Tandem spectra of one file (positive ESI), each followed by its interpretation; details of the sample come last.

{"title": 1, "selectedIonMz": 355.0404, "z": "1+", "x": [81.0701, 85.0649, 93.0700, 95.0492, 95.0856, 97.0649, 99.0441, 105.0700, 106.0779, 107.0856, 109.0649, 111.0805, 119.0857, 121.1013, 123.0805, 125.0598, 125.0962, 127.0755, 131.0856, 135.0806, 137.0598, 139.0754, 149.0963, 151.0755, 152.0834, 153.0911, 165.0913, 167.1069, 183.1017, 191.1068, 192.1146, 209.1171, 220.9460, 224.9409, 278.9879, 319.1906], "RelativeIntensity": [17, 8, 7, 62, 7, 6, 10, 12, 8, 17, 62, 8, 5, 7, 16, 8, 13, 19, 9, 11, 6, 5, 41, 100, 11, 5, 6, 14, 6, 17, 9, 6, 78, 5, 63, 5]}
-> By mass alone: 153.0911 C9H13O2+, 151.0755 C9H11O2+, 137.0598 C8H9O2+, 131.0856 C10H11+, 127.0755 C7H11O2+, 125.0962 C8H13O+, 125.0598 C7H9O2+, 119.0857 C9H11+, 111.0805 C7H11O+, 109.0649 C7H9O+, 107.0856 C8H11+, 105.0700 C8H9+, 99.0441 C5H7O2+, 97.0649 C6H9O+, 95.0856 C7H11+, 95.0492 C6H7O+, 93.0700 C7H9+, 85.0649 C5H9O+, 81.0701 C6H9+. Candidate ion formulas, none certain: C13H16BrN4O3+ (100% of fragment height); C16H16ClO5S+ (100% of fragment height). RT = 6.3 min

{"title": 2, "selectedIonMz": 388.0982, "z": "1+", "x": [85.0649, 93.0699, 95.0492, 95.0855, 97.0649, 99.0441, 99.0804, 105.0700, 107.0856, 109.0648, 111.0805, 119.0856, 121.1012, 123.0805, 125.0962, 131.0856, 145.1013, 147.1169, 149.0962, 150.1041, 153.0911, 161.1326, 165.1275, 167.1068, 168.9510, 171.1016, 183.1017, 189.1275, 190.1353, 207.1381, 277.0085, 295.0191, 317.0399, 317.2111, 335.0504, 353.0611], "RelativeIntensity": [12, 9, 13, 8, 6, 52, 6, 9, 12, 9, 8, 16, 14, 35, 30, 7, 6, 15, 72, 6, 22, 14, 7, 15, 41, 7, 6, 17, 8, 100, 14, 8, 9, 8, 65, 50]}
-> Neutral losses: H2O + NH3 to 353.0611. By mass alone: 171.1016 C9H15O3+, 167.1068 C10H15O2+, 165.1275 C11H17O+, 161.1326 C12H17+, 153.0911 C9H13O2+, 147.1169 C11H15+, 145.1013 C11H13+, 131.0856 C10H11+, 125.0962 C8H13O+, 119.0856 C9H11+, 111.0805 C7H11O+, 109.0648 C7H9O+, 107.0856 C8H11+, 105.0700 C8H9+, 99.0804 C6H11O+, 99.0441 C5H7O2+, 97.0649 C6H9O+, 95.0855 C7H11+, 95.0492 C6H7O+, 93.0699 C7H9+, 85.0649 C5H9O+. Candidate ion formulas, none certain: C17H23ClNO5S+ (100% of fragment height). RT = 6.5 min

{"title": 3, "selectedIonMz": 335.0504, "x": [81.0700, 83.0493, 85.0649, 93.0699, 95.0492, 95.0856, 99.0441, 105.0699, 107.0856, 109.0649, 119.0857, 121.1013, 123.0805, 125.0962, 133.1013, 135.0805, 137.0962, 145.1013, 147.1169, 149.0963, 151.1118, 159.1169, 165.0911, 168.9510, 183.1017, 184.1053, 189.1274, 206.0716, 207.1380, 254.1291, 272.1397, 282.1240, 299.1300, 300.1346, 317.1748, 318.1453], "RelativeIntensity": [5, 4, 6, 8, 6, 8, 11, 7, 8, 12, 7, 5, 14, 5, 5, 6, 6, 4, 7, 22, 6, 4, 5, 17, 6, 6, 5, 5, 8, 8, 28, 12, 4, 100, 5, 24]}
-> By mass alone: 125.0962 C8H13O+, 119.0857 C9H11+, 109.0649 C7H9O+, 107.0856 C8H11+, 105.0699 C8H9+, 99.0441 C5H7O2+, 95.0856 C7H11+, 95.0492 C6H7O+, 93.0699 C7H9+, 85.0649 C5H9O+, 81.0700 C6H9+. RT = 6.5 min

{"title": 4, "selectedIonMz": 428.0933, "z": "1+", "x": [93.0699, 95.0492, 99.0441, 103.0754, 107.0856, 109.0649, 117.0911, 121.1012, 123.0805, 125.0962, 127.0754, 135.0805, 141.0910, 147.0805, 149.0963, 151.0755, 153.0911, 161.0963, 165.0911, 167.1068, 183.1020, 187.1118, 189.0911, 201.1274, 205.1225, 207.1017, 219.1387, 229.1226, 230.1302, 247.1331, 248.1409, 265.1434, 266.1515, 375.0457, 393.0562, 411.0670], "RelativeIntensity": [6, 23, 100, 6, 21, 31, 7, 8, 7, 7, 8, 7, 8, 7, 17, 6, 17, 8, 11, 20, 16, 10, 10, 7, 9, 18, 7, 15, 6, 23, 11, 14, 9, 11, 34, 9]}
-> Neutral losses: H2O + NH3 to 393.0562. By mass alone: 167.1068 C10H15O2+, 165.0911 C10H13O2+, 153.0911 C9H13O2+, 151.0755 C9H11O2+, 141.0910 C8H13O2+, 127.0754 C7H11O2+, 125.0962 C8H13O+, 117.0911 C6H13O2+, 109.0649 C7H9O+, 107.0856 C8H11+, 103.0754 C5H11O2+, 99.0441 C5H7O2+, 95.0492 C6H7O+, 93.0699 C7H9+. Candidate ion formulas, none certain: C19H23ClNO6S+ (100% of fragment height). RT = 6.5 min

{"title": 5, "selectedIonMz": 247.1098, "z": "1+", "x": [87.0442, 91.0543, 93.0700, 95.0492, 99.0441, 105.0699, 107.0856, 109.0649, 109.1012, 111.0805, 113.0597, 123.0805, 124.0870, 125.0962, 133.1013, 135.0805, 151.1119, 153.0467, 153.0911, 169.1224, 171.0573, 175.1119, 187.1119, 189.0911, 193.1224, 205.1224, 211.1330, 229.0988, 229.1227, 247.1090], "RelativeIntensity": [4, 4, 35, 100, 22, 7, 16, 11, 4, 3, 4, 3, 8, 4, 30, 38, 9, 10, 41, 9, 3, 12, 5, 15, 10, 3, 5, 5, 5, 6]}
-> Tentative composition C13H20KO2+. Another ion of the same compound would help confirm this. (p = 0.64). RT = 6.5 min.
Peak assignments: 247.1090 = C13H20KO2+ precursor; 229.0988 = C13H18KO+; 193.1224 = C12H17O2+; 175.1119 = C12H15O+; 169.1224 = C10H17O2+; 153.0911 = C9H13O2+; 151.1119 = C10H15O+; 113.0597 = C6H9O2+; 109.0649 = C7H9O+; 107.0856 = C8H11+; 105.0699 = C8H9+; 99.0441 = C5H7O2+; 95.0492 = C6H7O+; 93.0700 = C7H9+

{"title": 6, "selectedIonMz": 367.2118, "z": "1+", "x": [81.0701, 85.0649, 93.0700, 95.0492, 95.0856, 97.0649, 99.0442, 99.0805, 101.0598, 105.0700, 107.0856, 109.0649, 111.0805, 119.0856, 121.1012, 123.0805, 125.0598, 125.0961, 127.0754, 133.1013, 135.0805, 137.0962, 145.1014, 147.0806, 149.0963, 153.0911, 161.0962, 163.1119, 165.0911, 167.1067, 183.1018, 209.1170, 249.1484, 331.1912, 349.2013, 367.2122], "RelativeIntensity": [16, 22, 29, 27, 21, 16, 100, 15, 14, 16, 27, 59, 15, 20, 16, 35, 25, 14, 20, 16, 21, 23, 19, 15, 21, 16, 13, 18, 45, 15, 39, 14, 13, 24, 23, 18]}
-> Ion formula C20H31O6+; adduct and structure open. A better scan would help confirm this. (p = 0.96). RT = 6.6 min.
Peak assignments: 367.2122 = C20H31O6+ precursor; 349.2013 = C20H29O5+; 331.1912 = C20H27O4+; 249.1484 = C15H21O3+; 209.1170 = C12H17O3+; 183.1018 = C10H15O3+; 167.1067 = C10H15O2+; 165.0911 = C10H13O2+; 163.1119 = C11H15O+; 161.0962 = C11H13O+; 153.0911 = C9H13O2+; 147.0806 = C10H11O+; 145.1014 = C11H13+; 137.0962 = C9H13O+; 127.0754 = C7H11O2+; 125.0961 = C8H13O+; 125.0598 = C7H9O2+; 119.0856 = C9H11+; 111.0805 = C7H11O+; 109.0649 = C7H9O+; 107.0856 = C8H11+; 105.0700 = C8H9+; 101.0598 = C5H9O2+; 99.0805 = C6H11O+; 99.0442 = C5H7O2+; 97.0649 = C6H9O+; 95.0856 = C7H11+; 95.0492 = C6H7O+; 93.0700 = C7H9+; 85.0649 = C5H9O+; 81.0701 = C6H9+

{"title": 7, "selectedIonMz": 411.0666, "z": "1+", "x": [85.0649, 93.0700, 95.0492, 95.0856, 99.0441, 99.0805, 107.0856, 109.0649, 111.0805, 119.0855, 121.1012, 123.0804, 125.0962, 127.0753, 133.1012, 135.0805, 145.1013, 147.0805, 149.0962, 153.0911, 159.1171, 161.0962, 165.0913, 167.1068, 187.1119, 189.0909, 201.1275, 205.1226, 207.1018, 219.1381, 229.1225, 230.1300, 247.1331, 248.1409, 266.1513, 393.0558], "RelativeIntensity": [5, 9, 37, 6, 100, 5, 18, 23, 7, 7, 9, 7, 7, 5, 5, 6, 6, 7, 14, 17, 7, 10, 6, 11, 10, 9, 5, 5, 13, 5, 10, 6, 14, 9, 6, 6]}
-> By mass alone: 167.1068 C10H15O2+, 165.0913 C10H13O2+, 159.1171 C12H15+, 153.0911 C9H13O2+, 145.1013 C11H13+, 127.0753 C7H11O2+, 125.0962 C8H13O+, 119.0855 C9H11+, 111.0805 C7H11O+, 109.0649 C7H9O+, 107.0856 C8H11+, 99.0805 C6H11O+, 99.0441 C5H7O2+, 95.0856 C7H11+, 95.0492 C6H7O+, 93.0700 C7H9+. Candidate ion formulas, none certain: C16H20BrN4O4+ (100% of fragment height); C19H20ClO6S+ (100% of fragment height). RT = 6.6 min

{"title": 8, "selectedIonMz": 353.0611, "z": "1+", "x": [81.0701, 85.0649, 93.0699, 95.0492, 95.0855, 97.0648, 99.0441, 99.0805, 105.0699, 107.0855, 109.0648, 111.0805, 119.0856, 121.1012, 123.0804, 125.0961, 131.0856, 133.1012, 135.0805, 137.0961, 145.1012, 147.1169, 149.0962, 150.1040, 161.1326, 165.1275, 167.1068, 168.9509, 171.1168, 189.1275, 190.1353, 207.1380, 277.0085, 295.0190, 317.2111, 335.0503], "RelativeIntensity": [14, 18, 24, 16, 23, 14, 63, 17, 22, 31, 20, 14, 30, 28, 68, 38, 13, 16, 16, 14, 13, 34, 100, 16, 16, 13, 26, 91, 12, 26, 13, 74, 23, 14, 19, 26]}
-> Neutral losses: H2O to 335.0503. By mass alone: 147.1169 C11H15+, 145.1012 C11H13+, 137.0961 C9H13O+, 131.0856 C10H11+, 125.0961 C8H13O+, 119.0856 C9H11+, 111.0805 C7H11O+, 109.0648 C7H9O+, 107.0855 C8H11+, 105.0699 C8H9+, 99.0805 C6H11O+, 99.0441 C5H7O2+, 97.0648 C6H9O+, 95.0855 C7H11+, 95.0492 C6H7O+, 93.0699 C7H9+, 85.0649 C5H9O+, 81.0701 C6H9+. RT = 6.6 min

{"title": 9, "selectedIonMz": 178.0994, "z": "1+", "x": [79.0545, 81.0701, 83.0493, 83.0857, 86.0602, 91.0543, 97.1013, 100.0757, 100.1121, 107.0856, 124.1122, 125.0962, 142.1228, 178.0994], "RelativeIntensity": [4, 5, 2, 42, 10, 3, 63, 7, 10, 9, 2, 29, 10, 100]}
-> Tentatively 8-chlorooctanamide, NC(=O)CCCCCCCCl (C8H16ClNO, [M+H]+). (p = 0.64). RT = 6.7 min.
Candidates for C8H16ClNO [M+H]+, with the chance of each: 0.64 8-chlorooctanamide, NC(=O)CCCCCCCCl; 0.36 other
Peak assignments: 178.0994 = C8H17ClNO+ precursor; 142.1228 = C8H16NO+; 100.1121 = C6H14N+; 100.0757 = C5H10NO+; 97.1013 = C7H13+; 86.0602 = C4H8NO+; 83.0857 = C6H11+; 81.0701 = C6H9+; 79.0545 = C6H7+

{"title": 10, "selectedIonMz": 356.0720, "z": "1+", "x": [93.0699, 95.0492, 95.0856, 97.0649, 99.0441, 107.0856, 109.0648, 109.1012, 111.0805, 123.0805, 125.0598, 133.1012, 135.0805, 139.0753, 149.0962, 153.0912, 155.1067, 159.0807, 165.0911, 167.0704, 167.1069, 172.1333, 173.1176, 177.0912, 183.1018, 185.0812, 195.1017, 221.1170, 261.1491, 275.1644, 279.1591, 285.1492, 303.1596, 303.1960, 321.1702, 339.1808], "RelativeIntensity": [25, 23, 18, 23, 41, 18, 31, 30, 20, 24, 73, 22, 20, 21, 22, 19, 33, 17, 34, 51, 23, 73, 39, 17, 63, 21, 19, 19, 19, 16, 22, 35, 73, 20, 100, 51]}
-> By mass alone: 155.1067 C9H15O2+, 153.0912 C9H13O2+, 125.0598 C7H9O2+, 111.0805 C7H11O+, 109.1012 C8H13+, 109.0648 C7H9O+, 107.0856 C8H11+, 99.0441 C5H7O2+, 97.0649 C6H9O+, 95.0856 C7H11+, 95.0492 C6H7O+, 93.0699 C7H9+. RT = 6.9 min

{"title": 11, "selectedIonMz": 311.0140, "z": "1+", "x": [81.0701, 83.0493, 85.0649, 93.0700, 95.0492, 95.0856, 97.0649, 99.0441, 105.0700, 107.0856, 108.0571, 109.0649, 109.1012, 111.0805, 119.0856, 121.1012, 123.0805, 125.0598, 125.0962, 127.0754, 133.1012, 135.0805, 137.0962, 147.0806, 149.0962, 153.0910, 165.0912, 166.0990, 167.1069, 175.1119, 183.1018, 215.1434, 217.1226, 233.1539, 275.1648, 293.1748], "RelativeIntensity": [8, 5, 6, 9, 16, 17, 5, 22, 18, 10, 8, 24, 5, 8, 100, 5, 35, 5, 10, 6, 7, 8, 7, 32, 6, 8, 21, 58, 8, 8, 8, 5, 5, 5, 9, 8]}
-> By mass alone: 109.0649 C7H9O+, 107.0856 C8H11+, 105.0700 C8H9+, 99.0441 C5H7O2+, 95.0856 C7H11+, 95.0492 C6H7O+, 93.0700 C7H9+, 85.0649 C5H9O+, 83.0493 C5H7O+, 81.0701 C6H9+. RT = 6.9 min

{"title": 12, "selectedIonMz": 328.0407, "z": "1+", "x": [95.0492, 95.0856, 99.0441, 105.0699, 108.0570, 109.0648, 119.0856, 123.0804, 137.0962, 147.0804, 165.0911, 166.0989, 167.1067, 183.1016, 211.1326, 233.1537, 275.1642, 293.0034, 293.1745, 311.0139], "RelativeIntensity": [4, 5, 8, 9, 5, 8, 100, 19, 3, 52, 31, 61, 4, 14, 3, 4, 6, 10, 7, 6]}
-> Neutral losses: H2O + NH3 to 293.0034. By mass alone: 119.0856 C9H11+, 109.0648 C7H9O+, 105.0699 C8H9+, 99.0441 C5H7O2+, 95.0856 C7H11+. Candidate ion formulas, none certain: C14H15ClNO4S+ (88% of fragment height). RT = 6.9 min

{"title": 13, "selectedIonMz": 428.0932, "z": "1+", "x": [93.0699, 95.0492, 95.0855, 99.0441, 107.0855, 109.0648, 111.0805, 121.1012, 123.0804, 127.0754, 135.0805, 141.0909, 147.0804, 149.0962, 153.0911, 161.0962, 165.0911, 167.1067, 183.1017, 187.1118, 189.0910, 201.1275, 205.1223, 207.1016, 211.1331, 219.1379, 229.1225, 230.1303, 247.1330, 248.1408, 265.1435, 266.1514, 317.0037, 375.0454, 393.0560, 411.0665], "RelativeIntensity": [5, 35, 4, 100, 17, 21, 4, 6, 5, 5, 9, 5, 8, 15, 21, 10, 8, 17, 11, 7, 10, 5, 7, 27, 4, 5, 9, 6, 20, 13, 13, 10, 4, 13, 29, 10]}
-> Neutral losses: H2O + NH3 to 393.0560. By mass alone: 167.1067 C10H15O2+, 165.0911 C10H13O2+, 153.0911 C9H13O2+, 141.0909 C8H13O2+, 127.0754 C7H11O2+, 109.0648 C7H9O+, 107.0855 C8H11+, 99.0441 C5H7O2+, 95.0492 C6H7O+. Candidate ion formulas, none certain: C19H23ClNO6S+ (100% of fragment height). RT = 6.9 min

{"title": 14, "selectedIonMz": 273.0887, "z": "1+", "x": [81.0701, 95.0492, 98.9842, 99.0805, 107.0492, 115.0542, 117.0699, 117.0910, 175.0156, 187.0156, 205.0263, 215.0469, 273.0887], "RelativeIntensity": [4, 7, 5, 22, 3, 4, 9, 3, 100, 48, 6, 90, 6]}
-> Tentative composition C12H18O5P+. (p = 0.78). RT = 6.9 min.
Peak assignments: 273.0887 = C12H18O5P+ precursor; 215.0469 = C9H12O4P+; 205.0263 = C7H10O5P+; 187.0156 = C7H8O4P+; 175.0156 = C6H8O4P+; 117.0699 = C9H9+; 99.0805 = C6H11O+; 98.9842 = H4O4P+; 95.0492 = C6H7O+

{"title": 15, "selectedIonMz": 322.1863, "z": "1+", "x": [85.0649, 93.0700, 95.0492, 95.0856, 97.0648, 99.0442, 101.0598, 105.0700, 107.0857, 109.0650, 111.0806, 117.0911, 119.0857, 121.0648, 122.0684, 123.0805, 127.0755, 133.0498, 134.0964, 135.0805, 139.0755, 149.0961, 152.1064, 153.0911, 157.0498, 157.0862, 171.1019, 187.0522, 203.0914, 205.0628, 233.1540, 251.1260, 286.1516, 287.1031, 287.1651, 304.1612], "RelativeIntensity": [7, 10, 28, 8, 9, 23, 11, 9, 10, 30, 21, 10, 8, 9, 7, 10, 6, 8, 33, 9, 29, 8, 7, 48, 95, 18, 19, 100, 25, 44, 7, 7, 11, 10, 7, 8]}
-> Ion formula C14H28NO7+; adduct and structure open. A better scan would help confirm this. (p = 0.97). RT = 7.0 min.
Peak assignments: 203.0914 = C9H15O5+; 171.1019 = C9H15O3+; 157.0862 = C8H13O3+; 157.0498 = C7H9O4+; 153.0911 = C9H13O2+; 152.1064 = C9H14NO+; 139.0755 = C8H11O2+; 133.0498 = C5H9O4+; 127.0755 = C7H11O2+; 121.0648 = C8H9O+; 119.0857 = C9H11+; 117.0911 = C6H13O2+; 111.0806 = C7H11O+; 109.0650 = C7H9O+; 107.0857 = C8H11+; 105.0700 = C8H9+; 101.0598 = C5H9O2+; 99.0442 = C5H7O2+; 97.0648 = C6H9O+; 95.0856 = C7H11+; 95.0492 = C6H7O+; 93.0700 = C7H9+; 85.0649 = C5H9O+

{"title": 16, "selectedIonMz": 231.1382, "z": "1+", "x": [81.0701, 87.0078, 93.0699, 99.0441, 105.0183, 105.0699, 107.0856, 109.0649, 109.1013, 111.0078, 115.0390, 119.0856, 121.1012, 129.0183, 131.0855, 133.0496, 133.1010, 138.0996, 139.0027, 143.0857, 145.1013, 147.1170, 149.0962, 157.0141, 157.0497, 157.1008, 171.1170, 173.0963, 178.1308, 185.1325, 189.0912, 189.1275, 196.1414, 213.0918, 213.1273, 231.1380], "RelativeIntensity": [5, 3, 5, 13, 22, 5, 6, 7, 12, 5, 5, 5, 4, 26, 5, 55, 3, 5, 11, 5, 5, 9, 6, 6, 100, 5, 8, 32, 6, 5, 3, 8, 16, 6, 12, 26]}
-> Ion formula C15H19O2+; adduct and structure open. Some main peaks are unassigned, so the spectrum may be mixed. RT = 7.0 min

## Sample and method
Source given for the study: environmental samples
Instrument: Q Exactive
Study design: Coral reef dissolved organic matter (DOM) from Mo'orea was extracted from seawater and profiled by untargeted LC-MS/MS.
Material: seawater DOM (PPL extract)
Method: Q Exactive LC-MS/MS, PPL extract
Setting: coral reef, Mo'orea
Data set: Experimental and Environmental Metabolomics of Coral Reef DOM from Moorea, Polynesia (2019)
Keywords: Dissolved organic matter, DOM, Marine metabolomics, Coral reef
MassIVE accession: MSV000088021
